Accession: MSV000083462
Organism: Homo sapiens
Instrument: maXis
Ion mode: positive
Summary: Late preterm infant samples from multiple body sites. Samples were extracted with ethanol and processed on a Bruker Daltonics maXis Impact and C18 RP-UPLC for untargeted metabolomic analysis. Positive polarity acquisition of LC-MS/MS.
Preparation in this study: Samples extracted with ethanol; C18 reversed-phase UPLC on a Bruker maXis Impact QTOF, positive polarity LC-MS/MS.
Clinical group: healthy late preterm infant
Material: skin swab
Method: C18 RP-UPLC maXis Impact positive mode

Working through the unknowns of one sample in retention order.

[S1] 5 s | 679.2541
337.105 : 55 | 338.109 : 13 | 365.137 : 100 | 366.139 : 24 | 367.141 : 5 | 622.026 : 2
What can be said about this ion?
Tentative formulas, best first: C40H39O10+ (95% of fragment height).

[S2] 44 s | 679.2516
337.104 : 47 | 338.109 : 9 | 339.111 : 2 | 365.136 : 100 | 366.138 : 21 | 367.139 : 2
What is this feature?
Tentative formulas, best first: C40H39O10+ (100% of fragment height).

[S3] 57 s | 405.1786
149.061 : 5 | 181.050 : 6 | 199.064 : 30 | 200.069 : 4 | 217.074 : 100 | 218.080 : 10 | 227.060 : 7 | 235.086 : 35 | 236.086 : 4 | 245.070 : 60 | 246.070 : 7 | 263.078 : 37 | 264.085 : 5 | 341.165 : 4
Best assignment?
Tentative formulas, best first: C19H25N4O6+ (97% of fragment height).

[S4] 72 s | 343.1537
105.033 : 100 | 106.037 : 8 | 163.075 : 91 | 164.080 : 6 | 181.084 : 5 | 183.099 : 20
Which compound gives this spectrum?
[M+H]+ of C20H22O5; best candidate, uncertain: Di(propylene glycol) dibenzoate, CC(COCC(C)OC(=O)c1ccccc1)OC(=O)c1ccccc1. Likely class: Benzene and substituted derivatives. (p = 0.60).
Candidates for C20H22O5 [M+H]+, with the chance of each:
Di(propylene glycol) dibenzoate, CC(COCC(C)OC(=O)c1ccccc1)OC(=O)c1ccccc1 (60%)
2-(2-benzoyloxypropoxy)propyl benzoate, CC(COC(=O)c1ccccc1)OCC(C)OC(=O)c1ccccc1 (11%)
3-(3-benzoyloxypropoxy)propyl benzoate, O=C(OCCCOCCCOC(=O)c1ccccc1)c1ccccc1 (10%)
2-(1-benzoyloxypropan-2-yloxy)propyl benzoate, CC(COC(=O)c1ccccc1)OC(C)COC(=O)c1ccccc1 (9%)
something else (10%)
Peak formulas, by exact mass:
105.033: C7H5O+
163.075: C10H11O2+ (C10H12O3 lost)

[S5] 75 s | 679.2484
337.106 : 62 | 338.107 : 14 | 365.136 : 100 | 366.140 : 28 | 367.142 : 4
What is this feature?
Tentative formulas, best first: C29H43O18+ (100% of fragment height).

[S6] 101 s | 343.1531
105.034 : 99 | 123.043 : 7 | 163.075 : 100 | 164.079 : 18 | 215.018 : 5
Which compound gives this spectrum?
[M+H]+ of C20H22O5; best candidate, uncertain: Di(propylene glycol) dibenzoate, CC(COCC(C)OC(=O)c1ccccc1)OC(=O)c1ccccc1. Likely class: Benzene and substituted derivatives. (p = 0.61).
Candidates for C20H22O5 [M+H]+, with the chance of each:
Di(propylene glycol) dibenzoate, CC(COCC(C)OC(=O)c1ccccc1)OC(=O)c1ccccc1 (61%)
2-(2-benzoyloxypropoxy)propyl benzoate, CC(COC(=O)c1ccccc1)OCC(C)OC(=O)c1ccccc1 (11%)
3-(3-benzoyloxypropoxy)propyl benzoate, O=C(OCCCOCCCOC(=O)c1ccccc1)c1ccccc1 (10%)
2-(1-benzoyloxypropan-2-yloxy)propyl benzoate, CC(COC(=O)c1ccccc1)OC(C)COC(=O)c1ccccc1 (9%)
something else (9%)
Peak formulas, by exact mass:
105.034: C7H5O+
123.043: C7H7O2+
163.075: C10H11O2+ (C10H12O3 lost)

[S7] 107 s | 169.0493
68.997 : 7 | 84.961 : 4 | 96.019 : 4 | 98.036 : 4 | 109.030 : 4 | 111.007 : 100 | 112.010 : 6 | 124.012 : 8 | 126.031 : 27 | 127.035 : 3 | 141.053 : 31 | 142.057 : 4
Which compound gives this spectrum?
[M+H]+ of C8H8O4; best candidate, uncertain: 2,6-Dimethoxyquinone, COC1=CC(=O)C=C(OC)C1=O. Likely class: Organooxygen compounds. (p = 0.60).
Candidates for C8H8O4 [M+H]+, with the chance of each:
2,6-Dimethoxyquinone, COC1=CC(=O)C=C(OC)C1=O (60%)
2,5-Dimethoxy-1,4-benzoquinone, COC1=CC(=O)C(OC)=CC1=O (14%)
4,5-dimethoxycyclohexa-3,5-diene-1,2-dione, COC1=CC(=O)C(=O)C=C1OC (5%)
3,5-dimethoxycyclohexa-3,5-diene-1,2-dione, COC1=CC(=O)C(=O)C(OC)=C1 (4%)
something else (17%)
Peak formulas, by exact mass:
68.997: C3HO2+ (C5H8O2 lost)
109.030: C6H5O2+ (C2H4O2 lost)
111.007: C5H3O3+ (C3H6O lost)
141.053: C7H9O3+ (CO lost)

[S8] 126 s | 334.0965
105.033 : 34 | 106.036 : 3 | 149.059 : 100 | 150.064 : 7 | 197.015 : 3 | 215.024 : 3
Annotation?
No annotation.

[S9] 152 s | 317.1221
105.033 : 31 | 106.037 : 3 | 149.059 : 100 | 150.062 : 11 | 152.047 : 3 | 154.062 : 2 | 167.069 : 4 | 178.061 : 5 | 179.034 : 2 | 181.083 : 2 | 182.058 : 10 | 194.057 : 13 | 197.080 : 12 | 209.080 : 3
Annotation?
Likely formula C14H20O8 ([M+H]+, ion C14H21O8+). (p = 0.82).
Peak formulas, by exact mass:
105.033: C7H5O+
149.059: C9H9O2+ (C5H12O6 lost)
167.069: C9H11O3+ (C5H10O5 lost)
197.080: C10H13O4+ (C4H8O4 lost)

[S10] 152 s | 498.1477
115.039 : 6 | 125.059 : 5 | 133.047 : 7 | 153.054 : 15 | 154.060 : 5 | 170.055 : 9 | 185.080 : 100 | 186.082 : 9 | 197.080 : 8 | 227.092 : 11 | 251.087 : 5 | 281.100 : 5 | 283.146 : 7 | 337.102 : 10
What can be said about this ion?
Tentative composition C19H29N3NaO9S+. This ion alone may not settle the call. (p = 0.87)

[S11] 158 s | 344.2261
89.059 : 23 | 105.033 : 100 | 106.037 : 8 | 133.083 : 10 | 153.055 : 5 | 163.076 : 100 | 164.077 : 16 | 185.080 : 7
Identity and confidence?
Likely heptaethylene glycol, OCCOCCOCCOCCOCCOCCOCCO (C14H30O8, [M+NH4]+). Likely class: Organooxygen compounds. This scan alone may not settle the call. (p = 0.82).
Candidates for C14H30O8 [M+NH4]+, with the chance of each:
heptaethylene glycol, OCCOCCOCCOCCOCCOCCOCCO (82%)
something else (18%)
Peak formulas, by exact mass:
89.059: C4H9O2+ (*CCOCCO)
105.033: C7H5O+
153.055: C8H9O3+ (C6H25NO5 lost)
163.076: C10H11O2+ (C4H23NO6 lost)
185.080: C9H13O4+ (C5H21NO4 lost)

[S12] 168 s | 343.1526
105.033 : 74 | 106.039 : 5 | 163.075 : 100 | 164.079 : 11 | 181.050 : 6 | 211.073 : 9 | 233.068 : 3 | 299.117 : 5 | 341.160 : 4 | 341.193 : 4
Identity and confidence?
[M+H]+ of C20H22O5; best candidate, uncertain: Di(propylene glycol) dibenzoate, CC(COCC(C)OC(=O)c1ccccc1)OC(=O)c1ccccc1. (p = 0.60).
Candidates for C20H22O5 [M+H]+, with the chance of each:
Di(propylene glycol) dibenzoate, CC(COCC(C)OC(=O)c1ccccc1)OC(=O)c1ccccc1 (60%)
2-(2-benzoyloxypropoxy)propyl benzoate, CC(COC(=O)c1ccccc1)OCC(C)OC(=O)c1ccccc1 (11%)
3-(3-benzoyloxypropoxy)propyl benzoate, O=C(OCCCOCCCOC(=O)c1ccccc1)c1ccccc1 (10%)
2-(1-benzoyloxypropan-2-yloxy)propyl benzoate, CC(COC(=O)c1ccccc1)OC(C)COC(=O)c1ccccc1 (9%)
something else (10%)
Peak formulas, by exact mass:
105.033: C7H5O+
163.075: C10H11O2+ (C10H12O3 lost)
181.050: C9H9O4+ (C11H14O lost)

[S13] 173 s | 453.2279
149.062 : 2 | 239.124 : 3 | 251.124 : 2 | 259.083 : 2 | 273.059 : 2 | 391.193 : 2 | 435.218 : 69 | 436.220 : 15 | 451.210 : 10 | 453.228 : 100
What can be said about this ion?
Precursor loses H2O to 435.218. Tentative formulas, best first: C19H37N2O8S+ (95% of fragment height).

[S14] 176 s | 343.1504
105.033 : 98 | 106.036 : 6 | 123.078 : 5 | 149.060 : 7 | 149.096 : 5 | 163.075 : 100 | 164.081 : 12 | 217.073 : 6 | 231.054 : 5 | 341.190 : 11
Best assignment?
[M+H]+ of C20H22O5; best candidate, uncertain: Di(propylene glycol) dibenzoate, CC(COCC(C)OC(=O)c1ccccc1)OC(=O)c1ccccc1. Likely class: Benzene and substituted derivatives. (p = 0.60).
Candidates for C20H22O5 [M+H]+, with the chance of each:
Di(propylene glycol) dibenzoate, CC(COCC(C)OC(=O)c1ccccc1)OC(=O)c1ccccc1 (60%)
2-(2-benzoyloxypropoxy)propyl benzoate, CC(COC(=O)c1ccccc1)OCC(C)OC(=O)c1ccccc1 (11%)
3-(3-benzoyloxypropoxy)propyl benzoate, O=C(OCCCOCCCOC(=O)c1ccccc1)c1ccccc1 (10%)
2-(1-benzoyloxypropan-2-yloxy)propyl benzoate, CC(COC(=O)c1ccccc1)OC(C)COC(=O)c1ccccc1 (9%)
something else (10%)
Peak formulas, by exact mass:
105.033: C7H5O+
149.060: C9H9O2+ (C11H14O3 lost)
149.096: C10H13O+ (C10H10O4 lost)
163.075: C10H11O2+ (C10H12O3 lost)

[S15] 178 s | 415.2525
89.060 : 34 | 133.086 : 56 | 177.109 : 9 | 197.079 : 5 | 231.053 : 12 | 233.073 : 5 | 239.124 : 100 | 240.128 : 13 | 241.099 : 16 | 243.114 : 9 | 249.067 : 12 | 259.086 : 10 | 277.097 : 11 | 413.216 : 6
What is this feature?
Ion formula C18H39O10+; adduct and structure open. Some main peaks are unassigned, so the spectrum may be mixed.

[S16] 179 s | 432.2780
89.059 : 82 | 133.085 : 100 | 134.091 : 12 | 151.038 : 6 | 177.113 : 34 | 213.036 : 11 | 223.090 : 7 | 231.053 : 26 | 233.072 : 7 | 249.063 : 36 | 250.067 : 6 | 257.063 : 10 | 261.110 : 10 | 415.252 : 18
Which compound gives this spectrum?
Likely Nonaethylene glycol, OCCOCCOCCOCCOCCOCCOCCOCCOCCO (C18H38O10, [M+NH4]+). Likely class: Organooxygen compounds. (p = 0.84).
Candidates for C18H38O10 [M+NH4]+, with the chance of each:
Nonaethylene glycol, OCCOCCOCCOCCOCCOCCOCCOCCOCCO (84%)
something else (16%)
Peak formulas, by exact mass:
89.059: C4H9O2+ (*CCOCCO)
133.085: C6H13O3+ (*CCOCCOCCO)
151.038: C8H7O3+
177.113: C8H17O4+ (*CCOCCOCCOCCO)
415.252: C18H39O10+ (NH3 lost)

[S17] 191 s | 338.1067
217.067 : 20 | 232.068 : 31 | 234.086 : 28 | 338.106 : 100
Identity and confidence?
Tentative composition C18H18NaO5+. What was isolated is the M+1 isotope of that ion.

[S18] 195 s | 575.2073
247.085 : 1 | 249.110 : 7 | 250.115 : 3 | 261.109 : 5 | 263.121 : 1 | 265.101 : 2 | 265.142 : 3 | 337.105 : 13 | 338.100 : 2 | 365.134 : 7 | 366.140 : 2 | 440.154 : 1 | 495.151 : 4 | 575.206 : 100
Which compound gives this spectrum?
Likely Lyoniside, COc1cc(C2c3c(cc(OC)c(O)c3OC)CC(CO)C2COC2OCC(O)C(O)C2O)cc(OC)c1O or a close isomer (C27H36O12, [M+Na]+). This scan alone may not settle the call. (p = 0.73).
Candidates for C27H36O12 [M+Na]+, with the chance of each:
Lyoniside, COc1cc(C2c3c(cc(OC)c(O)c3OC)CC(CO)C2COC2OCC(O)C(O)C2O)cc(OC)c1O (21%)
COc1cc(C2c3c(cc(OC)c(OC4OCC(O)C(O)C4O)c3OC)CC(CO)C2CO)cc(OC)c1O (4%)
something else (75%)
Peak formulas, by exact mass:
261.109: C13H18NaO4+
337.105: C18H18NaO5+
365.134: C20H22NaO5+
575.206: C27H36NaO12+ (precursor)

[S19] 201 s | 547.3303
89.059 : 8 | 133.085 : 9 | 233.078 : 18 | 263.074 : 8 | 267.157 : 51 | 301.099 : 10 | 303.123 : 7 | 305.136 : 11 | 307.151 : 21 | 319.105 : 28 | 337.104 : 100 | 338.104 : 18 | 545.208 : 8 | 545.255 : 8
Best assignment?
Tentative composition C24H51O13+. This scan alone may not settle the call. Some main peaks are unassigned, so the spectrum may be mixed.

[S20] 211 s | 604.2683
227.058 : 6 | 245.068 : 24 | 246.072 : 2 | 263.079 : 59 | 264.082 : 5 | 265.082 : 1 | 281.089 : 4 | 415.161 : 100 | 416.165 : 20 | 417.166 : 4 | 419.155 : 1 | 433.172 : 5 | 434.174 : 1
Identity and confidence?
Likely formula C30H39N5O7 ([M+Na]+, ion C30H39N5NaO7+). This ion alone may not settle the call. (p = 0.74)

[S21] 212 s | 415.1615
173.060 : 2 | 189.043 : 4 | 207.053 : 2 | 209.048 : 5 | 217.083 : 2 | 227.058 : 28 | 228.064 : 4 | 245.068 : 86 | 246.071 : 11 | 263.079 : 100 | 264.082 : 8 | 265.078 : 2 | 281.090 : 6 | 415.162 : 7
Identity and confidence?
Tentative composition C19H27O10+. Possibly formed in the source. (p = 0.64).
Peak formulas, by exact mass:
227.058: C10H11O6+ (C9H16O4 lost)
245.068: C10H13O7+ (C9H14O3 lost)
263.079: C10H15O8+ (C9H12O2 lost)
281.090: C10H17O9+ (C9H10O lost)
415.162: C19H27O10+ (precursor)

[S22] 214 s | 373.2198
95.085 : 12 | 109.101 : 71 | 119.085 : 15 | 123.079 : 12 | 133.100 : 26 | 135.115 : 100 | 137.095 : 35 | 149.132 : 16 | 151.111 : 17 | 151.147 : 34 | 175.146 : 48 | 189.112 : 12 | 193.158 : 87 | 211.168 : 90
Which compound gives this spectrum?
Likely formula C19H32O7 ([M+H]+, ion C19H33O7+). Likely class: Fatty Acyls. (p = 0.96).
Candidates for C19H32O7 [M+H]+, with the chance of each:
CC1=CC(=O)CC(C)(C)C1CCC(C)OC1OC(CO)C(O)C(O)C1O (12%)
something else (88%)
Peak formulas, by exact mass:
95.085: C7H11+
109.101: C8H13+
119.085: C9H11+
123.079: C8H11O+
133.100: C10H13+
135.115: C10H15+
137.095: C9H13O+
149.132: C11H17+
151.111: C10H15O+
151.147: C11H19+
175.146: C13H19+ (C6H14O7 lost)
189.112: C9H17O4+ (C10H16O3 lost)
193.158: C13H21O+ (C6H12O6 lost)
211.168: C13H23O2+ (C6H10O5 lost)

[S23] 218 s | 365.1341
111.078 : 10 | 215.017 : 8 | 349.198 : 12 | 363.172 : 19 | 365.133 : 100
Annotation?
Tentative composition C20H22NaO5+. This scan alone may not settle the call.

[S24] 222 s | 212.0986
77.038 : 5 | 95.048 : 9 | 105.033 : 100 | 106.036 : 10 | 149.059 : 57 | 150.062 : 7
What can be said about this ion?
[M+H]+ of C11H14O4; best candidate, uncertain: 2-(2-Hydroxyethoxy)ethyl benzoate, O=C(OCCOCCO)c1ccccc1. Likely class: Benzene and substituted derivatives. What was isolated is the M+1 isotope of that ion. (p = 0.62)

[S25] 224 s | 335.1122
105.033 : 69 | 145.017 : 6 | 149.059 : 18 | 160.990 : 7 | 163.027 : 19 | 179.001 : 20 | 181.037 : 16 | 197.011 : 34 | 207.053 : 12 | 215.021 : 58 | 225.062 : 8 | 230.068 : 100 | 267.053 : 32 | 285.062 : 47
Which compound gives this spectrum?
Reads as metal adduct ion. (p = 0.52)

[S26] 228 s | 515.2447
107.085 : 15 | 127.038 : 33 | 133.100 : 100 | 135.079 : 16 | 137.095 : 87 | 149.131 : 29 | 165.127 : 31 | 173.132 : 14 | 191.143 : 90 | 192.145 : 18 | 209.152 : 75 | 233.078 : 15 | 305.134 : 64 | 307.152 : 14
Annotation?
Likely formula C25H38O11 ([M+H]+, ion C25H39O11+). (p = 0.84).
Peak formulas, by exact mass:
107.085: C8H11+
127.038: C6H7O3+
133.100: C10H13+
137.095: C9H13O+
149.131: C11H17+
165.127: C11H17O+
173.132: C13H17+
191.143: C13H19O+
209.152: C13H21O2+
307.152: C17H23O5+

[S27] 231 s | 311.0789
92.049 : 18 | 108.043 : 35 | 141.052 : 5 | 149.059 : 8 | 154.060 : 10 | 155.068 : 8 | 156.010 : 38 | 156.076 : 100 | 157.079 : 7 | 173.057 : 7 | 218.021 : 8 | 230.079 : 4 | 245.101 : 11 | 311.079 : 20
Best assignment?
Likely Sulfadimethoxine, COc1cc(NS(=O)(=O)c2ccc(N)cc2)nc(OC)n1 (C12H14N4O4S, [M+H]+). Likely class: Benzene and substituted derivatives. This scan alone may not settle the call. (p = 0.73).
Candidates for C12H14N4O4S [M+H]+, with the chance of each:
Sulfadimethoxine, COc1cc(NS(=O)(=O)c2ccc(N)cc2)nc(OC)n1 (73%)
sulphamoprine, COc1cc(OC)nc(NS(=O)(=O)c2ccc(N)cc2)n1 (8%)
Sulfadoxine, COc1ncnc(NS(=O)(=O)c2ccc(N)cc2)c1OC (5%)
something else (14%)
Peak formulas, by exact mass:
92.049: C6H6N+ (*c1ccc(N)cc1)
108.043: C6H6NO+
154.060: C6H8N3O2+ (*Nc1cc(OC)nc(OC)n1)
156.076: C6H10N3O2+ (*Nc1cc(OC)nc(OC)n1)
173.057: C6H9N2O4+ (C6H6N2S lost)
245.101: C12H13N4O2+ (H2O2S lost)
311.079: C12H15N4O4S+ (precursor)

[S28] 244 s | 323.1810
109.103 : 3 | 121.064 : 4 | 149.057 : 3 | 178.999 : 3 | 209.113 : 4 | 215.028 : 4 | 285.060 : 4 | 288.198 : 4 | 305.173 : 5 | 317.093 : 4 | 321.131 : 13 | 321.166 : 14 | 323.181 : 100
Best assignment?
Ion formula C16H28NaO5+; adduct and structure open. This scan alone may not settle the call.

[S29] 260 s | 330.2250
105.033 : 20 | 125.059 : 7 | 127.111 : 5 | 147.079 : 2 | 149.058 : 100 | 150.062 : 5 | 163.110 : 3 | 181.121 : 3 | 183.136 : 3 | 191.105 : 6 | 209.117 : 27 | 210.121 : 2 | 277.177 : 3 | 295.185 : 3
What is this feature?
Likely formula C17H28O5 ([M+NH4]+, ion C17H32NO5+). This scan alone may not settle the call. (p = 0.76).
Peak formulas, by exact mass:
105.033: C7H5O+
125.059: C7H9O2+
127.111: C8H15O+
149.058: C9H9O2+ (C8H23NO3 lost)
